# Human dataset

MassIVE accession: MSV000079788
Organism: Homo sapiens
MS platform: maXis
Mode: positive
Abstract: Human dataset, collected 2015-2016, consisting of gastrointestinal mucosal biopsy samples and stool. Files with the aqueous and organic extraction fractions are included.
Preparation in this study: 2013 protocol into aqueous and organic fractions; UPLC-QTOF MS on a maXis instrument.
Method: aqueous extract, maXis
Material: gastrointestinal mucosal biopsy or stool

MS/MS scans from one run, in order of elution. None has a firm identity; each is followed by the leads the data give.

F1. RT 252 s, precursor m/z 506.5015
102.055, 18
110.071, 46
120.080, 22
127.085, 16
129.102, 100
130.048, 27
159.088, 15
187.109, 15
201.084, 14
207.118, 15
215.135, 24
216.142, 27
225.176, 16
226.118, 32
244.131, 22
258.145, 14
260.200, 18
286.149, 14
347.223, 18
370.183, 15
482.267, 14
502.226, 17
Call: Low-mass fragments fit 120.080 C8H10N+, 102.055 C4H8NO2+. Formula: undetermined. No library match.

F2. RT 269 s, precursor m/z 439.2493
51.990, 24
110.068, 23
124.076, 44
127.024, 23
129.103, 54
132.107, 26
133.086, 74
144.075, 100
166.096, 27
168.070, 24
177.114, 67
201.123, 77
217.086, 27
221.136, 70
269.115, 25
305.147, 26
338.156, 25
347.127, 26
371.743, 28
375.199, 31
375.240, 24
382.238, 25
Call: Low-mass fragments fit 144.075 C5H10N3O2+, 129.103 C6H13N2O+. Formula: undetermined. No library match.

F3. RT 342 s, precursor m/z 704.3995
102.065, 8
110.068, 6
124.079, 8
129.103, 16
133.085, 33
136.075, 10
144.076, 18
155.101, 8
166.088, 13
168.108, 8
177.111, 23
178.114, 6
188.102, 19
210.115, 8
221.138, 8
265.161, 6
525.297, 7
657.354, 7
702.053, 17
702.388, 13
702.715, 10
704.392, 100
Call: Low-mass fragments fit 129.103 C6H13N2O+. Formula: undetermined. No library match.
